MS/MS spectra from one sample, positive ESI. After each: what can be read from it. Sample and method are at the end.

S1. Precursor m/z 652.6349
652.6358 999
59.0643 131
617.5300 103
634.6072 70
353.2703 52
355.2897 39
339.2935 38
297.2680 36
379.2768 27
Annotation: Reads as inorganic or metal-containing ion. This scan alone may not settle the call. Elutes at 8.1 min.

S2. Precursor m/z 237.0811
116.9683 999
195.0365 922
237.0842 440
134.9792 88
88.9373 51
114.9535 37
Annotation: Reads as calcium adduct ion (CaC8H21O3S+). Elutes at 8.1 min.

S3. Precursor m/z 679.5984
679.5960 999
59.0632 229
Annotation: Best ion formula, uncertain: C41H79N2O5+. This ion alone may not settle the call. Elutes at 8.2 min.

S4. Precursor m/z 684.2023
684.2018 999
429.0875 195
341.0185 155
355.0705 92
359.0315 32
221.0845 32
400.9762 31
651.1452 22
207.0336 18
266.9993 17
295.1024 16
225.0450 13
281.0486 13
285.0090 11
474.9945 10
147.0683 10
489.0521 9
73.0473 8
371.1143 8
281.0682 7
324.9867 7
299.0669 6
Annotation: Reads as siloxane background ion. Elutes at 8.2 min.

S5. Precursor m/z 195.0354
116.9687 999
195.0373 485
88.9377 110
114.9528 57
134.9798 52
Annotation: Reads as inorganic or metal-containing ion. Elutes at 8.2 min.

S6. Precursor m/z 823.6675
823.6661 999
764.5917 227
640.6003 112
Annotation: [M+Na]+ of SM 41:1;O2, C46H93N2O6P. Elutes at 8.2 min.
Annotated peaks: 764.5917 C43H84NNaO6P+ (C3H9N lost); 823.6661 C46H93N2NaO6P+ precursor

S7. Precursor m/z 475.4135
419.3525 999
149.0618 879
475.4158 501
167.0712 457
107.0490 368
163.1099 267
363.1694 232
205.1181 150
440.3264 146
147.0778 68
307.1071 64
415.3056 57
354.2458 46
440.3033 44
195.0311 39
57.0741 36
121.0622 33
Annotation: C31H55O3+; most likely C31H54O3 as [M+H]+. No structure assigned. This scan alone may not settle the call. Elutes at 8.3 min.
Ranked candidates for C31H54O3 [M+H]+: octadecyl 3-(3-tert-butyl-4-hydroxyphenyl)propanoate, CCCCCCCCCCCCCCCCCCOC(=O)CCc1ccc(O)c(C(C)(C)C)c1: 18%; tetradecyl 3-(3,5-ditert-butyl-4-hydroxyphenyl)propanoate, CCCCCCCCCCCCCCOC(=O)CCc1cc(C(C)(C)C)c(O)c(C(C)(C)C)c1: 4%; octadecyl 3-(3-butan-2-yl-4-hydroxyphenyl)propanoate, CCCCCCCCCCCCCCCCCCOC(=O)CCc1ccc(O)c(C(C)CC)c1: 3%; something else: 75%
Annotated peaks: 107.0490 C7H7O+; 167.0712 C9H11O3+; 419.3525 C27H47O3+ (C4H8 lost); 475.4158 C31H55O3+ precursor

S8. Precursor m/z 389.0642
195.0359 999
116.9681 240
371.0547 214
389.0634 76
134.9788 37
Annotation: The ion at 195.0359 would be the monomer if this is a proton-bound dimer. Losses from the precursor: H2O to 371.0547. Elutes at 8.4 min.

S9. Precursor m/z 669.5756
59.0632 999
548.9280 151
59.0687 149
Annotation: Ion formula C39H77N2O6+; adduct and structure open. This ion alone may not settle the call. Elutes at 8.4 min.

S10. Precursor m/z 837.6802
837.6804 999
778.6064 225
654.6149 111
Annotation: Probably SM 42:1;O2, C47H95N2O6P, as [M+Na]+. Elutes at 8.5 min.
Annotated peaks: 778.6064 C44H86NNaO6P+ (C3H9N lost); 837.6804 C47H95N2NaO6P+ precursor

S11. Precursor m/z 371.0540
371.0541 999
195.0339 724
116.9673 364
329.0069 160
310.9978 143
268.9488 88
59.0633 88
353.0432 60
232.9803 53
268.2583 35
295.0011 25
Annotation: Reads as metal adduct ion. Elutes at 8.6 min.

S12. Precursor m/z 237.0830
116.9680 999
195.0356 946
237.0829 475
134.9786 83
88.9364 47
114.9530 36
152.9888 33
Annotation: Reads as calcium adduct ion (CaC8H21O3S+). Elutes at 8.7 min.

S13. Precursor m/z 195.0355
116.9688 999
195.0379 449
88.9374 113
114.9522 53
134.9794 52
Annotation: Reads as inorganic or metal-containing ion. Elutes at 8.7 min.

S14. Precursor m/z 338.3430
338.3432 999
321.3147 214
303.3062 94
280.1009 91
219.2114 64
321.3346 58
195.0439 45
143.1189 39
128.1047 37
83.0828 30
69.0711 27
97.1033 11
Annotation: Ion formula C22H44NO+; adduct and structure open. This scan alone may not settle the call. Elutes at 8.8 min.

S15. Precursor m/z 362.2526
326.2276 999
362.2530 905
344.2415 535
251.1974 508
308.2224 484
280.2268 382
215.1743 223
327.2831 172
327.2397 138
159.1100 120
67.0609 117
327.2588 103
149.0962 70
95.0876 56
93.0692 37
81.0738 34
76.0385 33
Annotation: Best ion formula, uncertain: C18H36NO6+. This scan alone may not settle the call. Elutes at 8.8 min.

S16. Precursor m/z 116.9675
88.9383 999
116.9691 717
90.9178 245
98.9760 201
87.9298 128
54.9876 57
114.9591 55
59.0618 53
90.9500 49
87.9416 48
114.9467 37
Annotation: Reads as inorganic or metal-containing ion. Elutes at 8.9 min.

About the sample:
Source: Homo sapiens
Material: serum
Time: 3 months
Treatment: aromatase inhibitor therapy
Clinical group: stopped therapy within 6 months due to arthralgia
Method: positive mode
Title: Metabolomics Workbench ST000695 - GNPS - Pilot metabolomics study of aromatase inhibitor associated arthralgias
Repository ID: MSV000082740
